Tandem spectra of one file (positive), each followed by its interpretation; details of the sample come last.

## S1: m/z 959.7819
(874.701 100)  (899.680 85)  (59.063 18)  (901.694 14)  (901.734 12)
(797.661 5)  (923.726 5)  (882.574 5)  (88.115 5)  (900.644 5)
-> Ion formula probably C61H103N2O6+. Another ion of the same compound would help confirm this. Retention time: 9.8 min.

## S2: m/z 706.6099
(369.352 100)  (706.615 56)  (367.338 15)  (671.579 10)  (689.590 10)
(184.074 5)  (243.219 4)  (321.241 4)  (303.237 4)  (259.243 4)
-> Lipid CE 20:4;O (C47H76O3, [M+NH4]+); chains and positions are not fixed. A better scan would help confirm this. (p = 0.90). Retention time: 9.7 min.
Peaks: 259.243: C19H31+; 367.338: C27H43+; 369.352: C27H45+; 671.579: C47H75O2+ (H2O + NH3 lost); 689.590: C47H77O3+ (NH3 lost); 706.615: C47H80NO3+ precursor

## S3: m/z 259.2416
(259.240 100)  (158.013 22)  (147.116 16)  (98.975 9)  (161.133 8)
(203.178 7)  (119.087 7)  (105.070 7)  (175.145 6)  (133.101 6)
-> By mass alone: 161.133 C12H17+, 105.070 C8H9+. No formula scored well. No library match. Retention time: 10.9 min.

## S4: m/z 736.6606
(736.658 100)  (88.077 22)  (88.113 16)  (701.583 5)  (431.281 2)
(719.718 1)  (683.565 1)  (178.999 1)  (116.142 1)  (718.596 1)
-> By mass alone: 88.113 C5H14N+, 88.077 C4H10NO+. Ranked ion formulas (unconfirmed): C49H86NO3+ 0.65. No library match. Retention time: 10.7 min.

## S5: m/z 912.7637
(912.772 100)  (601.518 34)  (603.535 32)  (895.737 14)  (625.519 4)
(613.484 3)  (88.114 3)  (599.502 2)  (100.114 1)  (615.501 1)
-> Ion formula probably C57H102NO7+. Retention time: 9.8 min.
Peaks: 599.502: C39H67O4+; 601.518: C39H69O4+; 603.535: C39H71O4+; 613.484: C39H65O5+; 625.519: C41H69O4+; 895.737: C57H99O7+ (NH3 lost); 912.772: C57H102NO7+ precursor

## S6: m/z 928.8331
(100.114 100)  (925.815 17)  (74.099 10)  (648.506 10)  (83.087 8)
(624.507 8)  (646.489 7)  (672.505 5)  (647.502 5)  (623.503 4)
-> Ion formula probably C59H110NO6+. A better scan would help confirm this. Retention time: 10.1 min.

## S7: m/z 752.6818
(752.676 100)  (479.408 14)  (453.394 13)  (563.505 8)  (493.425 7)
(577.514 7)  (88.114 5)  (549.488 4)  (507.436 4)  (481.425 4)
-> Composition C46H90NO6+; not identified further. Likely class: Glycerolipids. (p = 1.00). Retention time: 9.6 min.
Peaks: 453.394: C28H53O4+; 481.425: C30H57O4+; 493.425: C31H57O4+; 549.488: C35H65O4+; 563.505: C36H67O4+ (C10H23NO2 lost); 752.676: C46H90NO6+ precursor

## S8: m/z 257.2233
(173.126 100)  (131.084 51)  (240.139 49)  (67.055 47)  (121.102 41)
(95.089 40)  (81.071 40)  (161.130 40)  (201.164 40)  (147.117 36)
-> By mass alone: 121.102 C9H13+, 67.055 C5H7+. No formula scored well. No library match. Retention time: 10.7 min.

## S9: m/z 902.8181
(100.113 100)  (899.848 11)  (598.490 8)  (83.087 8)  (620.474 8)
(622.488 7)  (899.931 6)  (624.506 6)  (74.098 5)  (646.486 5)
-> Ion formula probably C57H108NO6+. (p = 0.78). Retention time: 10.1 min.
Peaks: 83.087: C6H11+

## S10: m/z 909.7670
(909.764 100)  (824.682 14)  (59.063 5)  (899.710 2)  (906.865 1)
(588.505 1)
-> Ion formula probably C57H101N2O6+. Another ion of the same compound would help confirm this. Retention time: 9.8 min.

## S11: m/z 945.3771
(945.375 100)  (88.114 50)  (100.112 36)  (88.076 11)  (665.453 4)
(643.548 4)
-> By mass alone: 100.112 C6H14N+, 88.076 C4H10NO+. No formula scored well. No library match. Retention time: 10.4 min.

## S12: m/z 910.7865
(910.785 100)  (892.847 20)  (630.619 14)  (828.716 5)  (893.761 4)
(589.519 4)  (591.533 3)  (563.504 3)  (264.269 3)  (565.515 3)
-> Composition C58H104NO6+; not identified further. (p = 0.99). Retention time: 10.3 min.
Peaks: 264.269: C18H34N+; 563.504: C36H67O4+; 589.519: C38H69O4+; 591.533: C38H71O4+; 630.619: C42H80NO2+; 893.761: C58H101O6+ (NH3 lost); 910.785: C58H104NO6+ precursor

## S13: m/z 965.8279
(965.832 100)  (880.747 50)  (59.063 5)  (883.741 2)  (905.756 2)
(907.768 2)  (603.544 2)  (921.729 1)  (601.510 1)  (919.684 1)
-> Ion formula probably C61H109N2O6+. Another ion of the same compound would help confirm this. Retention time: 10.4 min.

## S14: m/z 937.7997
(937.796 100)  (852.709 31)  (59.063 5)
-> Ion formula probably C59H105N2O6+. Another ion of the same compound would help confirm this. (p = 0.67). Retention time: 10.1 min.
Peaks: 852.709: C54H94NO6+ (C5H11N lost); 937.796: C59H105N2O6+ precursor

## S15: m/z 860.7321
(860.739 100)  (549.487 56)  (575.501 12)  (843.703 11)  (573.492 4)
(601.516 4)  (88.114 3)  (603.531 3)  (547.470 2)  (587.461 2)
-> C53H98NO7+; most likely C53H94O7 as [M+NH4]+. No structure assigned. A better scan would help confirm this. (p = 0.92). Retention time: 9.6 min.
Peaks: 549.487: C35H65O4+; 573.492: C37H65O4+; 860.739: C53H98NO7+ precursor

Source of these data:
Species: Homo sapiens
Study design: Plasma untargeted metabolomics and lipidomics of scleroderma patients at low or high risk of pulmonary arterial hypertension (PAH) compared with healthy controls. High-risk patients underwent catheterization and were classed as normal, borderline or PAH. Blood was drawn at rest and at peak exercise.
Treatment: peak exercise
Material: plasma
Method: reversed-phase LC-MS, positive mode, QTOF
Clinical group: healthy control
Study: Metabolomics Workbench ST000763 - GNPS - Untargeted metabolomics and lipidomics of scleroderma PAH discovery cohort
